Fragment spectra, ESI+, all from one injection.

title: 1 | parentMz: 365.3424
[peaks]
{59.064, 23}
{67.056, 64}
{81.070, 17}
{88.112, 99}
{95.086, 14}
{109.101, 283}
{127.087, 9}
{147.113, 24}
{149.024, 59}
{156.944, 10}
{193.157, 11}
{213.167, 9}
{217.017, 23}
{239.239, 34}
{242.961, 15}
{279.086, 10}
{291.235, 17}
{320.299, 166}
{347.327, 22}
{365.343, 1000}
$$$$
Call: Ion formula probably C24H45O2+. This ion alone may not settle the call. Retention 3.6 min.

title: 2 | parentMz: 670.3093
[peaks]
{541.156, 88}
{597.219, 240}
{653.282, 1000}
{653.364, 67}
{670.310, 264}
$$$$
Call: Precursor loses NH3 to 653.282. Formula candidates: C32H48NO14+ (89% of fragment height). Retention 3.7 min.

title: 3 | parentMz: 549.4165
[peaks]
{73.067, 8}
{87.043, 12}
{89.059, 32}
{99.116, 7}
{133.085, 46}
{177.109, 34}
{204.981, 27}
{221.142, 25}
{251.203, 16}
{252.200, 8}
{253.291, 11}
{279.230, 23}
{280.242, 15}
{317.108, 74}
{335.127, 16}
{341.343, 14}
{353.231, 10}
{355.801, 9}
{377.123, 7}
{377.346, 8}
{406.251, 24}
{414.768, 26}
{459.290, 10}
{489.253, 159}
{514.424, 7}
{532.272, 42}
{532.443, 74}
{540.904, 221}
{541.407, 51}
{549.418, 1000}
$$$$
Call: Low-mass fragments fit 89.059 C4H9O2+, 87.043 C4H7O2+. Retention 3.7 min.

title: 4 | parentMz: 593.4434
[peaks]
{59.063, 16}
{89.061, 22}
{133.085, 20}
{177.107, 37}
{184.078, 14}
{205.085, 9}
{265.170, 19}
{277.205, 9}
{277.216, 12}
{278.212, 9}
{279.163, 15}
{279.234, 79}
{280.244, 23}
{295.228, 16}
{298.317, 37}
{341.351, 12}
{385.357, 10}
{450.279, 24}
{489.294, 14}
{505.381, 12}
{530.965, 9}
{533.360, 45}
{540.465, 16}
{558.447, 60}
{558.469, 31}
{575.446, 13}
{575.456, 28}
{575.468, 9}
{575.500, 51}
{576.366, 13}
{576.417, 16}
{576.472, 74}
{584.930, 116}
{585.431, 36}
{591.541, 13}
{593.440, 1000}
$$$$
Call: Precursor loses NH3 to 576.417. Retention 3.6 min.

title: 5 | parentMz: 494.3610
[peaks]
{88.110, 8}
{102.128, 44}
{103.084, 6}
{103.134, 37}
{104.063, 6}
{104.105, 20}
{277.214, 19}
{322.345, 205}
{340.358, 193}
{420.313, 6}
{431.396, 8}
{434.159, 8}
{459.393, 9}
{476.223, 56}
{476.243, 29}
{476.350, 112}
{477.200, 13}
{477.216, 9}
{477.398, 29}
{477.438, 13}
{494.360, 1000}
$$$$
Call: Probably LPE O-20:1, C25H52NO6P, as [M+H]+. This scan alone may not settle the call. Retention 3.8 min.
Peak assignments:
- m/z 102.128 C6H16N+
- m/z 322.345 C22H44N+
- m/z 340.358 C22H46NO+
- m/z 476.350 C25H51NO5P+
- m/z 494.360 C25H53NO6P+ (precursor)

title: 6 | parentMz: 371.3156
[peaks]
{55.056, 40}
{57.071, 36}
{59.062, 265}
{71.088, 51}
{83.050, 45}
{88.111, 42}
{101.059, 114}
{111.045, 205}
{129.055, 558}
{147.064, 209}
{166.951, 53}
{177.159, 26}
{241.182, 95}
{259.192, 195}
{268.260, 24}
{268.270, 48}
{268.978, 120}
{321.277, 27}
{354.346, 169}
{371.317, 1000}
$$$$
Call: Ion C22H43O4+, likely [M+H]+ of C22H42O4; structure open. Class: Fatty Acyls. This scan alone may not settle the call. Retention 3.7 min.
Structure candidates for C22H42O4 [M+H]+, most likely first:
- Di(2-ethylhexyl) adipate, CCCCC(CC)COC(=O)CCCCC(=O)OCC(CC)CCCC (0.30)
- Dioctyl adipate, CCCCCCCCOC(=O)CCCCC(=O)OCCCCCCCC (0.09)
- other (0.61)
Peak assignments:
- m/z 83.050 C5H7O+
- m/z 101.059 C5H9O2+
- m/z 111.045 C6H7O2+
- m/z 129.055 C6H9O3+
- m/z 147.064 C6H11O4+
- m/z 259.192 C14H27O4+
- m/z 321.277 C21H37O2+
- m/z 371.317 C22H43O4+ (precursor)

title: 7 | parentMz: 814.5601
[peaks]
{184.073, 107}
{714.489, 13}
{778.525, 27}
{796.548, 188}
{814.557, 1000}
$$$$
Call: Ion formula probably C44H81NO10P+. Retention 3.8 min.
Peak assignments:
- m/z 184.073 C5H15NO4P+
- m/z 796.548 C44H79NO9P+
- m/z 814.557 C44H81NO10P+ (precursor)

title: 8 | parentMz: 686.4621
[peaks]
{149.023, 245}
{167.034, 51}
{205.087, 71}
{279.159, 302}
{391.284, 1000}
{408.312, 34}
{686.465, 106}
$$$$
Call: Ion formula probably C40H64NO8+. This ion alone may not settle the call. Retention 3.9 min.
Peak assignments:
- m/z 149.023 C8H5O3+
- m/z 167.034 C8H7O4+
- m/z 205.087 C12H13O3+
- m/z 279.159 C16H23O4+
- m/z 391.284 C24H39O4+
- m/z 686.465 C40H64NO8+ (precursor)

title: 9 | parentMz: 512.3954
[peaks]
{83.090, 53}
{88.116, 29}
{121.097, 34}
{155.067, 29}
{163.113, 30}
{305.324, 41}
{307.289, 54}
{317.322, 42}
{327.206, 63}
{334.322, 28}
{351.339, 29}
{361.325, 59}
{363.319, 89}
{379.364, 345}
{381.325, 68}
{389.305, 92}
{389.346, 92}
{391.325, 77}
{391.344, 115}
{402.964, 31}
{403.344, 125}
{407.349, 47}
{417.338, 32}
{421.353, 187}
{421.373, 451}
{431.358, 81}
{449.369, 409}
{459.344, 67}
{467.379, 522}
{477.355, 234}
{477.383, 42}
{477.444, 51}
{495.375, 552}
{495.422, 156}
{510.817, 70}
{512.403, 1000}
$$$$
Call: Precursor loses H2O + NH3 to 477.355. Low-mass fragments fit 163.113 C11H15O+. Retention 3.8 min.

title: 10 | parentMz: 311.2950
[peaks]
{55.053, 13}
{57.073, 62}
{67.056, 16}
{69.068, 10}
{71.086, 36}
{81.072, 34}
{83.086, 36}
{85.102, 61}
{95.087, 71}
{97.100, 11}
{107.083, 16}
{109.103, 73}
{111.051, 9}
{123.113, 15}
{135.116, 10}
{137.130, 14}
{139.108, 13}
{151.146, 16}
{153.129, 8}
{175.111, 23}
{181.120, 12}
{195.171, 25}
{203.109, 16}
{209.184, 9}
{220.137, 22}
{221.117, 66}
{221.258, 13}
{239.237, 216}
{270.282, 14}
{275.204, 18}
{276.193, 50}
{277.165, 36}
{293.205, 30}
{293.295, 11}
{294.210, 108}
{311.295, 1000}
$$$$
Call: The ion is C20H39O2+. This scan alone may not settle the call. Retention 3.9 min.

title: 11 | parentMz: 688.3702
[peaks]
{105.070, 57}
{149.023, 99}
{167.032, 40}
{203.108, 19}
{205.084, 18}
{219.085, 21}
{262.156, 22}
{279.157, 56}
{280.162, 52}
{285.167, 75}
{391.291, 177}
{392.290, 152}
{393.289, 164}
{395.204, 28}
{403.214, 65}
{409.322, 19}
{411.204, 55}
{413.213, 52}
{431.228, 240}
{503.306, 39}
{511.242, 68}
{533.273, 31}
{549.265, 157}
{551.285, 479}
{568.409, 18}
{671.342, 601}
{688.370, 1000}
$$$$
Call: Precursor loses NH3 to 671.342. Low-mass fragments fit 105.070 C8H9+. Retention 3.6 min.

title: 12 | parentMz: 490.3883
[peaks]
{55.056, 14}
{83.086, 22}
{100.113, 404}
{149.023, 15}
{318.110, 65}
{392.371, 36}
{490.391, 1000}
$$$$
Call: Ion C30H52NO4+, likely [M+H]+ of C30H51NO4; structure open. Retention 3.8 min.
Peak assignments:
- m/z 83.086 C6H11+
- m/z 100.113 C6H14N+
- m/z 490.391 C30H52NO4+ (precursor)

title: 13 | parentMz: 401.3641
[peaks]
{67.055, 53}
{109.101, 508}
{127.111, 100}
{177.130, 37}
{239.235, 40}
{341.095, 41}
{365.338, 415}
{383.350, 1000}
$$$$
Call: Low-mass fragments fit 109.101 C8H13+, 67.055 C5H7+. Retention 3.6 min.

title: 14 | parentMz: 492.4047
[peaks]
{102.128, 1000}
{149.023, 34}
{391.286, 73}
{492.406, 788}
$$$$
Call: Ion formula probably C30H54NO4+. Retention 3.8 min.
Peak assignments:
- m/z 391.286 C24H39O4+
- m/z 492.406 C30H54NO4+ (precursor)

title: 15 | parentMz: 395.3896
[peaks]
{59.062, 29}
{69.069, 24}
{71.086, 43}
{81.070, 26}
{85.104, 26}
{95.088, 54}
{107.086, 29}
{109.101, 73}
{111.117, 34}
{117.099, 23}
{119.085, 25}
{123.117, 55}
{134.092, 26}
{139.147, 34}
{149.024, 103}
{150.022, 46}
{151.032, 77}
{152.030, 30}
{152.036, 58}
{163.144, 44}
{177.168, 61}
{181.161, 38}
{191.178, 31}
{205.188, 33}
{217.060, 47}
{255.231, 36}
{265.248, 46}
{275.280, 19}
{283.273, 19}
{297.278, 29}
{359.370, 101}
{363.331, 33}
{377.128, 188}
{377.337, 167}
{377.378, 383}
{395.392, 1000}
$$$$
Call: Precursor loses H2O to 377.378. Low-mass fragments fit 139.147 C10H19+, 123.117 C9H15+, 119.085 C9H11+, 111.117 C8H15+, 109.101 C8H13+, 107.086 C8H11+, 81.070 C6H9+, 71.086 C5H11+, 69.069 C5H9+. Retention 3.7 min.

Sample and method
Run type: pooled QC
Method: reversed-phase LC-MS QTOF positive mode
Title: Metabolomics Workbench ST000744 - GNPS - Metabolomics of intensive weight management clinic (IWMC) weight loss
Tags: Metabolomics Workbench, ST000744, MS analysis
